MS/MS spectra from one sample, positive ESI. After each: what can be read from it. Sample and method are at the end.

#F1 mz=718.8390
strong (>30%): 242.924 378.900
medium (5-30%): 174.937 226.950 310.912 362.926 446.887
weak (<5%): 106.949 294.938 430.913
Reads as salt cluster ion (C10H10O20Na10K+). Collision energy 25.

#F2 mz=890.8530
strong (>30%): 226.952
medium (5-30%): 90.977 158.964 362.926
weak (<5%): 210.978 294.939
Reads as salt cluster ion (C15H19O24Na10K2+). Collision energy 30.

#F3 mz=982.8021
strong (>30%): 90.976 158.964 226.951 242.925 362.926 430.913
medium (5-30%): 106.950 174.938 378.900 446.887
Reads as salt cluster ion (C13H18O27Na13K2+). Collision energy 30.

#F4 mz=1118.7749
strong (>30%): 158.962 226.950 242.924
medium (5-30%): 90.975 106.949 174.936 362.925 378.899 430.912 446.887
Reads as salt cluster ion (C15H6O17F21Na8K2+). Collision energy 25.

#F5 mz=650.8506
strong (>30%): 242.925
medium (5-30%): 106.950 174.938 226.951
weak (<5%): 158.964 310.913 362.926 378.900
Reads as inorganic or metal-containing ion. Collision energy 25.

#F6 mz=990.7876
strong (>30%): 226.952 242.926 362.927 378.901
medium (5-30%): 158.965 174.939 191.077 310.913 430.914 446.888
Reads as salt cluster ion (C11H18O29P2Na12K+). Collision energy 30.

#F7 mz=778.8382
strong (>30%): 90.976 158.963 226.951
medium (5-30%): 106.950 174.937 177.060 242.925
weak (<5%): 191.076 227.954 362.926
Reads as salt cluster ion (C10H15O21Na10K2+). Collision energy 50.

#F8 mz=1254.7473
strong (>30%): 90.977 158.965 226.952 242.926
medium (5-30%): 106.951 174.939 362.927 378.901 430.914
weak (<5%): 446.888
Reads as salt cluster ion (C17H6O19F24Na9K2+). Collision energy 30.

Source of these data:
Species named by the depositors: Homo sapiens
Project: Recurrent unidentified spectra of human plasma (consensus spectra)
